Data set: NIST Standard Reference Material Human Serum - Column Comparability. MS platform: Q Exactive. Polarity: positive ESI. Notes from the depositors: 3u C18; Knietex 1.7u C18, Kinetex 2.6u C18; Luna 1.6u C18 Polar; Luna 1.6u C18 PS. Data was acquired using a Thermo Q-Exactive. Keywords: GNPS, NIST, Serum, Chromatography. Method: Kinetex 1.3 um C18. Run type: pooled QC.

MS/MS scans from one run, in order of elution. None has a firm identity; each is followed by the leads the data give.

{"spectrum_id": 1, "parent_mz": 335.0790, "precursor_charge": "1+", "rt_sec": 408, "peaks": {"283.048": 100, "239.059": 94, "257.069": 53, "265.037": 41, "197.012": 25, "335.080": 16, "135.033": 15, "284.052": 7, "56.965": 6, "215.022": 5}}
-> Reads as metal adduct ion.

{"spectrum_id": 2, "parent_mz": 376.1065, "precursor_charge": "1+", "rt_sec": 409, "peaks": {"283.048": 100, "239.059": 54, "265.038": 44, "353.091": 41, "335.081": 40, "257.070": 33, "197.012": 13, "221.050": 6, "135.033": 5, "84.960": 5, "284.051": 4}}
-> Reads as metal adduct ion.

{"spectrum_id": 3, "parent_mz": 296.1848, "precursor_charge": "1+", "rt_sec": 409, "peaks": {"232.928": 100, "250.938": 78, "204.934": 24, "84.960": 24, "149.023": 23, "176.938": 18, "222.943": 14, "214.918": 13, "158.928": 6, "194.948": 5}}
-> Reads as inorganic or metal-containing ion.

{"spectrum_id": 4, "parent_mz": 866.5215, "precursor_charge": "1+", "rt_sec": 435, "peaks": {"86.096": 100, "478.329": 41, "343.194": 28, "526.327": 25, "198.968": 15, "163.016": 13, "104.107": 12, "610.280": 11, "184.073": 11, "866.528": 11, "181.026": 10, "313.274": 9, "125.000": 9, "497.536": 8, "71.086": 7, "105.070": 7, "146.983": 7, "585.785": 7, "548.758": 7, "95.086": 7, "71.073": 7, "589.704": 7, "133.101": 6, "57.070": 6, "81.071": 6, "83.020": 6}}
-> Formula: undetermined. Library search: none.

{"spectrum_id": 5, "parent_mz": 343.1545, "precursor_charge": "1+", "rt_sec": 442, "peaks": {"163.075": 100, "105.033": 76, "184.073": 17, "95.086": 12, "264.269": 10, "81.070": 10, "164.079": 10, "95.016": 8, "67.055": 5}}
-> [M+H]+ of C20H22O5; best candidate, uncertain: Di(propylene glycol) dibenzoate, CC(COCC(C)OC(=O)c1ccccc1)OC(=O)c1ccccc1.
Peak assignments: 184.073 C9H12O4+•; 163.075 C10H11O2+ loss of C10H12O3; 105.033 C7H5O+; 95.086 C7H11+; 81.070 C6H9+; 67.055 C5H7+
Candidates for C20H22O5 [M+H]+, with the chance of each: Di(propylene glycol) dibenzoate, CC(COCC(C)OC(=O)c1ccccc1)OC(=O)c1ccccc1 (0.59); 2-(2-benzoyloxypropoxy)propyl benzoate, CC(COC(=O)c1ccccc1)OCC(C)OC(=O)c1ccccc1 (0.11); 3-(3-benzoyloxypropoxy)propyl benzoate, O=C(OCCCOCCCOC(=O)c1ccccc1)c1ccccc1 (0.10); 2-(1-benzoyloxypropan-2-yloxy)propyl benzoate, CC(COC(=O)c1ccccc1)OC(C)COC(=O)c1ccccc1 (0.09); not listed (0.11)

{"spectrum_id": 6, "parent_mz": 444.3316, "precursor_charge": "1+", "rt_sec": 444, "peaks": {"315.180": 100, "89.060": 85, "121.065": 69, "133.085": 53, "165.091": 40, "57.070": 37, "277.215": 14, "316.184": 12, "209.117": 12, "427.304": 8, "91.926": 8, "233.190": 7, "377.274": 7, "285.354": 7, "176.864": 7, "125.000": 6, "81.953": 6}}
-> [M+NH4]+ of C24H42O6, probably CC(C)(C)CC(C)(C)c1ccc(OCCOCCOCCOCCOCCO)cc1.
Peak assignments: 427.304 C24H43O6+ loss of NH3; 315.180 C16H27O6+ (*c1ccc(OCCOCCOCCOCCOCCO)cc1); 233.190 C16H25O+ (*CCOc1ccc(C(C)(C)CC(C)(C)C)cc1); 209.117 C12H17O3+; 165.091 C10H13O2+; 121.065 C8H9O+; 57.070 C4H9+ (*C(C)(C)C)
Candidates for C24H42O6 [M+NH4]+, with the chance of each: CC(C)(C)CC(C)(C)c1ccc(OCCOCCOCCOCCOCCO)cc1 (0.76); not listed (0.24)

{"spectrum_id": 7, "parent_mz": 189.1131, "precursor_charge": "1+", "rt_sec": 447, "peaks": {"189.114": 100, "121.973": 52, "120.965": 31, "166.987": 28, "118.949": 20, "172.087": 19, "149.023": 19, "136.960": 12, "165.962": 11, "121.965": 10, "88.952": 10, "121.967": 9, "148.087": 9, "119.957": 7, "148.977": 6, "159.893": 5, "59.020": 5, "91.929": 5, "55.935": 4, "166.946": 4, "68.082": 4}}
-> Reads as inorganic or metal-containing ion.

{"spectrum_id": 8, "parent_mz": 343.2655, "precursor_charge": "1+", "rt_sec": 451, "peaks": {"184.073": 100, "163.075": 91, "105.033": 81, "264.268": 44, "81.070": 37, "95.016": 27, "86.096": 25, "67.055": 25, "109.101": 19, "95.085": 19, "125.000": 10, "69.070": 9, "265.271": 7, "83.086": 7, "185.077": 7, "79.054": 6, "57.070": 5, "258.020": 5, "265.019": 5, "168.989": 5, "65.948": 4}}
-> Formula: undetermined. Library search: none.

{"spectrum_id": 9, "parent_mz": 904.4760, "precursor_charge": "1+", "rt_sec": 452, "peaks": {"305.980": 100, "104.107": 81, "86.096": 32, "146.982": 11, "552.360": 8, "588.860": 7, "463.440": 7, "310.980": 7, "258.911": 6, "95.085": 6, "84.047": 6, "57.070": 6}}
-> Formula: undetermined. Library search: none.

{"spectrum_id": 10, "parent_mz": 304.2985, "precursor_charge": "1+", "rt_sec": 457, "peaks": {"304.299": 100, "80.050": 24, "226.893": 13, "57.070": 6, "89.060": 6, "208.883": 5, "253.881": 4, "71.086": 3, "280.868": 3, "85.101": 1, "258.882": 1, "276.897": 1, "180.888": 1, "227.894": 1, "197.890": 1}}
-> Formula: undetermined. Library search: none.

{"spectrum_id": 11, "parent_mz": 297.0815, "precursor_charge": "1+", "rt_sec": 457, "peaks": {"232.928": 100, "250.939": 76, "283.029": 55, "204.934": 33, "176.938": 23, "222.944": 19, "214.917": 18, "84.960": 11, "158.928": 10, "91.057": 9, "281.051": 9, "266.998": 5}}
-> Reads as iron adduct ion (FeC10H25O4S+).

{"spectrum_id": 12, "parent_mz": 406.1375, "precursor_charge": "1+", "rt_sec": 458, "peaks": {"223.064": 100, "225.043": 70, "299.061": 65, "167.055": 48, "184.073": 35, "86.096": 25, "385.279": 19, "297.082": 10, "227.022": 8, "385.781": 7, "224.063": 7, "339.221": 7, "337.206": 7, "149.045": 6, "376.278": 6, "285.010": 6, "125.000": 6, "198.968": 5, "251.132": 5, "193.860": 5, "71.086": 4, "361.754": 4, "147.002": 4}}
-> Reads as siloxane background ion.

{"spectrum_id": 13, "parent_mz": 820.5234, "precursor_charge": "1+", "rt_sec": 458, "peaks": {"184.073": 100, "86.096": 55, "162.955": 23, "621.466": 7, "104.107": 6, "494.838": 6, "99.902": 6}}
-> Formula: undetermined. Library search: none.

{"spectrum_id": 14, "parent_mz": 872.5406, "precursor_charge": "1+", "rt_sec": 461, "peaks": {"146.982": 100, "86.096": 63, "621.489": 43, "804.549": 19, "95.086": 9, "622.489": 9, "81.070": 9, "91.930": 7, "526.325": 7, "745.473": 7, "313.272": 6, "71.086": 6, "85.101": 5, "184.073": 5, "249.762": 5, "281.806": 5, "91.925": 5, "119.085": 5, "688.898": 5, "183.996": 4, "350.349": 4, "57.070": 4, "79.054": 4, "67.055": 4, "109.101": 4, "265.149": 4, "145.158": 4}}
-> Best ion formula, uncertain: C47H80NNaO10P+. Another ion of the same compound would help confirm this.
Peak assignments: 621.489 C41H65O4+; 526.325 C26H50NNaO6P+; 313.272 C19H37O3+; 146.982 C2H5NaO4P+; 145.158 C9H21O+; 119.085 C9H11+; 109.101 C8H13+; 95.086 C7H11+; 86.096 C5H12N+; 85.101 C6H13+; 81.070 C6H9+; 79.054 C6H7+; 71.086 C5H11+; 67.055 C5H7+; 57.070 C4H9+

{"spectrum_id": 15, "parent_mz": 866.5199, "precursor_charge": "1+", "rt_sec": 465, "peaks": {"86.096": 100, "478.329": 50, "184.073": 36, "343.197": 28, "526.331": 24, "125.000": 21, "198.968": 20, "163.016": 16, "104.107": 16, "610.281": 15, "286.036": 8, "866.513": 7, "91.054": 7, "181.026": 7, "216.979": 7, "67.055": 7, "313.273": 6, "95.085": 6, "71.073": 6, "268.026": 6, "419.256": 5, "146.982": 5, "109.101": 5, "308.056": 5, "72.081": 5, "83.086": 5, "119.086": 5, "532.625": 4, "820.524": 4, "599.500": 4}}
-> Formula: undetermined. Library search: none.

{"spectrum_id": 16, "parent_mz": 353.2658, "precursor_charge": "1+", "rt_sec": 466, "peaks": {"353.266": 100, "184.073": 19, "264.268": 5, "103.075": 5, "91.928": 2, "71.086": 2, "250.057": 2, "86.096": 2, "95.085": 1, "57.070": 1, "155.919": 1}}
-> Formula: undetermined. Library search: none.
